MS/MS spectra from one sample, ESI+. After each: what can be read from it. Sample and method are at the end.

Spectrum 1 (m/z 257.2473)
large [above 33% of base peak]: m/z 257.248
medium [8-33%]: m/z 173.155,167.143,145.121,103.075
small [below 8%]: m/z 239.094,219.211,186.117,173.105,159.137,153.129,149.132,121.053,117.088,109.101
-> C16H33O2+; most likely C16H32O2 as [M+H]+. No structure assigned. tR 521 s.

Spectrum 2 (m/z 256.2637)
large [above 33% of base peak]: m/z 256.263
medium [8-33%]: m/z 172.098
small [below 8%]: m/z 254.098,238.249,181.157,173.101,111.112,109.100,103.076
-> Tentative composition C16H34NO+. tR 547 s.

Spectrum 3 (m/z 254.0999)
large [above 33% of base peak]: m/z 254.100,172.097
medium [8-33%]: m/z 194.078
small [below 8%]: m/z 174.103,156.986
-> [M+Na]+ of C10H17NO5; best candidate, uncertain: 2-[acetyl(2-acetyloxyethyl)amino]ethyl acetate, CC(=O)OCCN(CCOC(C)=O)C(C)=O. tR 580 s.
Structure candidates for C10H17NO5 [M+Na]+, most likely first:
- 53% 2-[acetyl(2-acetyloxyethyl)amino]ethyl acetate, CC(=O)OCCN(CCOC(C)=O)C(C)=O
- 47% none of these
Peaks:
- 254.100 precursor
- 194.078 C8H13NNaO3+
- 172.097 C8H14NO3+

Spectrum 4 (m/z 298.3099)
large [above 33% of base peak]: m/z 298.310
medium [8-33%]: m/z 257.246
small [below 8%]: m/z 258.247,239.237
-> Tentative composition C19H40NO+. tR 590 s.

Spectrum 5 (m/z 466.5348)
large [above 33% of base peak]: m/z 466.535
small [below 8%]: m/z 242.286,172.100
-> Tentative composition C32H68N+. A better scan would help confirm this. tR 601 s.

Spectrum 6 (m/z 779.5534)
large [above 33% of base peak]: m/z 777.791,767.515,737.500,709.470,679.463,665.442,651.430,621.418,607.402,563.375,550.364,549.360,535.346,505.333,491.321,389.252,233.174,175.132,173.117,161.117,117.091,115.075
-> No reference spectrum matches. No confident formula. tR 605 s.

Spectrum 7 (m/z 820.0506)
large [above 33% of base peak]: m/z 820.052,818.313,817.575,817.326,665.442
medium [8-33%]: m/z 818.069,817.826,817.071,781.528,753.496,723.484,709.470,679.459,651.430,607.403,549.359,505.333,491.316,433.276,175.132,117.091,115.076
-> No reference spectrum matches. No confident formula. Low-mass fragments fit 115.076 C6H11O2+. tR 630 s.

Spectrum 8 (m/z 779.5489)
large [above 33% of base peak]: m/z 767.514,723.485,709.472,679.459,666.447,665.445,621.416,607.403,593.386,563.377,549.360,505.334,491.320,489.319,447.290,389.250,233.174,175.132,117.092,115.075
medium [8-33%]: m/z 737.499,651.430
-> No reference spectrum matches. No confident formula. Low-mass fragments fit 117.092 C6H13O2+. tR 638 s.

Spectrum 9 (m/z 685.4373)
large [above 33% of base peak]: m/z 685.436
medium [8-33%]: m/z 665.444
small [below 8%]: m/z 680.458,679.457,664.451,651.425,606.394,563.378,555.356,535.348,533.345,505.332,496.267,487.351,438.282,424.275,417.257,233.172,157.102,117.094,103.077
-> Tentative composition C42H63NaO4P+. This ion alone may not settle the call. tR 675 s.

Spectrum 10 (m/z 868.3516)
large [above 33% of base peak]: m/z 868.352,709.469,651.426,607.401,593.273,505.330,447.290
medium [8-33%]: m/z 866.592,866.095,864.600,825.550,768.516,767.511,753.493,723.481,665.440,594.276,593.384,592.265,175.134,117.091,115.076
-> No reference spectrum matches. No confident formula. Low-mass fragments fit 115.076 C6H11O2+. tR 703 s.

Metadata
Instrument: maXis
Run type: blank
Title: Cyanobacteria Plate 32 33 34
Tags: cyanobacterial extracts
